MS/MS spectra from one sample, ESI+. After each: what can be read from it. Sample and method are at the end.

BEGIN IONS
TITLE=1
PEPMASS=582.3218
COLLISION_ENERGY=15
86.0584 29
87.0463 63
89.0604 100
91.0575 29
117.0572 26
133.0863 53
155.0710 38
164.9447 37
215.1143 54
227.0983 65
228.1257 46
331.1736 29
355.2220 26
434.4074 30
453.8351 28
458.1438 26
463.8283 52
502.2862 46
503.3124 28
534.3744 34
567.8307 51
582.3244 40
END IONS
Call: Reads as multiply charged ion. Another ion of the same compound would help confirm this. (p = 0.90) The spectrum may be mixed. Retention 12.4 min.

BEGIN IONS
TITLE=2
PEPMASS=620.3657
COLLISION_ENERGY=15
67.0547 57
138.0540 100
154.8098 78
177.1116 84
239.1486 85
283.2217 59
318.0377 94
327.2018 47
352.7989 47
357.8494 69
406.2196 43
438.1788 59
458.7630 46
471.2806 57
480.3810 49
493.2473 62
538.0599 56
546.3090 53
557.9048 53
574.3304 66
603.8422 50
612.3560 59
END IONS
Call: Reads as multiply charged ion. Another ion of the same compound would help confirm this. (p = 0.90) The spectrum may be mixed. Retention 12.4 min.

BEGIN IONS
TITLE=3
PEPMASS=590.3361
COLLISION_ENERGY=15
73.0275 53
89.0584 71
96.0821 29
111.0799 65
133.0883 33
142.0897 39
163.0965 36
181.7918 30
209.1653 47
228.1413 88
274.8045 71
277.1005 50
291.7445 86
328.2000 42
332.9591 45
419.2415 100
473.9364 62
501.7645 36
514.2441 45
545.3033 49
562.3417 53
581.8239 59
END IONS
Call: Reads as multiply charged ion. Another ion of the same compound would help confirm this. (p = 0.90) The spectrum may be mixed. Retention 12.5 min.

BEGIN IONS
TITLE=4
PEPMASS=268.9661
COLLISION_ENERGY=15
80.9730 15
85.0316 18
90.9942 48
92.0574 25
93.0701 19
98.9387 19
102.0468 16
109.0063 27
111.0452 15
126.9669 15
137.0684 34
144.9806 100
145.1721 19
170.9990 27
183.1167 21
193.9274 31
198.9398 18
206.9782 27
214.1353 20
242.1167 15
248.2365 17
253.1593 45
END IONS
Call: Ion formula probably C6H13Cl3O3P+. Some main peaks are unassigned, so the spectrum may be mixed. Retention 12.8 min.

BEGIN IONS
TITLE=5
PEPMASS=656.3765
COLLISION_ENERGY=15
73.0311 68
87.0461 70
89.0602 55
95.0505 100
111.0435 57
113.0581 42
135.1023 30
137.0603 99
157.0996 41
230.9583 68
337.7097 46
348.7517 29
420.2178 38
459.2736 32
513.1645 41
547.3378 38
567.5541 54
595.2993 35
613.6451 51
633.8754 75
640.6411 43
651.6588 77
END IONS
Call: Reads as multiply charged ion. Another ion of the same compound would help confirm this. (p = 0.90) The spectrum may be mixed. Retention 12.4 min.

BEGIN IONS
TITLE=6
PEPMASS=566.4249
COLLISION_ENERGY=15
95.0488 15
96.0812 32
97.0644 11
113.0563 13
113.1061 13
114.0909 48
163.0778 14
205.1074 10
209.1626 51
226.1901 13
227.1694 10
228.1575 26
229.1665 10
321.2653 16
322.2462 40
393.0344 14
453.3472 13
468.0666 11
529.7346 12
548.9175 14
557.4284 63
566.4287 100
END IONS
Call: Reads as multiply charged ion. Another ion of the same compound would help confirm this. (p = 0.90). Retention 12.6 min.

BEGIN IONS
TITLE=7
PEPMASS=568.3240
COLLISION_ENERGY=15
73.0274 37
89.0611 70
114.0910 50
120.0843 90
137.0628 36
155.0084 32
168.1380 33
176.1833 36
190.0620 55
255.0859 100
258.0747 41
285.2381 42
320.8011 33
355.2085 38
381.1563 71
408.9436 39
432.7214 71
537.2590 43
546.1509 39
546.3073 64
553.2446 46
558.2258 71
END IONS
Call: Reads as multiply charged ion. Another ion of the same compound would help confirm this. (p = 0.90) The spectrum may be mixed. Retention 12.4 min.

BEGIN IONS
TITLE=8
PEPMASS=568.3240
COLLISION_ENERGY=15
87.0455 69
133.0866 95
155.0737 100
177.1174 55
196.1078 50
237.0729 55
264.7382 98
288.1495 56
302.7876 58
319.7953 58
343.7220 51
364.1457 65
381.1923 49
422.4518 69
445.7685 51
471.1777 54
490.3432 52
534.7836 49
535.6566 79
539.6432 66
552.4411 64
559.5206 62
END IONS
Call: Reads as multiply charged ion. Another ion of the same compound would help confirm this. (p = 0.90) The spectrum may be mixed. Retention 12.4 min.

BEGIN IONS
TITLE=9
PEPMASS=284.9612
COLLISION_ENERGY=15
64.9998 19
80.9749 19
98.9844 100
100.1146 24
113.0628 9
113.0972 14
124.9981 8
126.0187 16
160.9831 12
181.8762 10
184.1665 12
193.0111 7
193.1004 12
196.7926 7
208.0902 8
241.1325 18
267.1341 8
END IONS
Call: Ion formula C6H13Cl3O4P+; adduct and structure open. Some main peaks are unassigned, so the spectrum may be mixed. Retention 12.6 min.

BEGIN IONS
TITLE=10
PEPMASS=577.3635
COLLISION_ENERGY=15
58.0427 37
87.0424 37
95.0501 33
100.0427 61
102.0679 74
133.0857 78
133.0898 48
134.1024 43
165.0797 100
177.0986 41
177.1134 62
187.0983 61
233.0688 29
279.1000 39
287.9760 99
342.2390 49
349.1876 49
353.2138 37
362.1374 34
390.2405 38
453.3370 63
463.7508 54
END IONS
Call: Reads as multiply charged ion. Another ion of the same compound would help confirm this. (p = 0.90). Retention 12.4 min.

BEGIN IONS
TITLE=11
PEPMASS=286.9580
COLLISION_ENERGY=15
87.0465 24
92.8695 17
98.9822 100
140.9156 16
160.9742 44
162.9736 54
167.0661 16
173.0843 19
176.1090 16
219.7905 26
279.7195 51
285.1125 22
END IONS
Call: Ion formula probably C6H13Cl3O4P+. What was isolated is the M+2 isotope of that ion. Retention 12.6 min.

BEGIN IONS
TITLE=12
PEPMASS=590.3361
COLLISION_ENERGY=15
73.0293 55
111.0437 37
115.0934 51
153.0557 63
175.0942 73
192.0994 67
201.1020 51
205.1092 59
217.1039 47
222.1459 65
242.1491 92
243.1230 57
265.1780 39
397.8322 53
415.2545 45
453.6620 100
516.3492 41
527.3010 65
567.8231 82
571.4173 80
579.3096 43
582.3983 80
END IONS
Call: Reads as multiply charged ion. Another ion of the same compound would help confirm this. (p = 0.90) The spectrum may be mixed. Retention 12.5 min.

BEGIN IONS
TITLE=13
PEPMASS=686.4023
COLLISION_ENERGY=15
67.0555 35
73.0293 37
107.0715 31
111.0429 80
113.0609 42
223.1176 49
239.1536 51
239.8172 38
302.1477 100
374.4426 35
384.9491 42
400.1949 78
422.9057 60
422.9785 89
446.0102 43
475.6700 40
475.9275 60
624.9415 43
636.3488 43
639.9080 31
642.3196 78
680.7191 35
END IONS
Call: Reads as multiply charged ion. Another ion of the same compound would help confirm this. (p = 0.90). Retention 12.4 min.

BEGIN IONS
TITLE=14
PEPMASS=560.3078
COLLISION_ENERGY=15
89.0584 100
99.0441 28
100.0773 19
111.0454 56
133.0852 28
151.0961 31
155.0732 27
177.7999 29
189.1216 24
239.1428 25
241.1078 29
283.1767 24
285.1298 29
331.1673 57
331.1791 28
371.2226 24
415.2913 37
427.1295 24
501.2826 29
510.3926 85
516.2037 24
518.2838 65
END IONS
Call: Reads as multiply charged ion. Another ion of the same compound would help confirm this. (p = 0.90) The spectrum may be mixed. Retention 12.4 min.

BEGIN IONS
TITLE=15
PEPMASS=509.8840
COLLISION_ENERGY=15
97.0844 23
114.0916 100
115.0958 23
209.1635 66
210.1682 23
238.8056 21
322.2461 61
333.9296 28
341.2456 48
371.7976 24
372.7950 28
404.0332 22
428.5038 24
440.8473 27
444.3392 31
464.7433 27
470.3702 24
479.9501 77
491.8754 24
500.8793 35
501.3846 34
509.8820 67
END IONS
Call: Reads as multiply charged ion. Another ion of the same compound would help confirm this. (p = 0.90) The spectrum may be mixed. Retention 12.5 min.

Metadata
Instrument: Waters SYNAPT G2-S
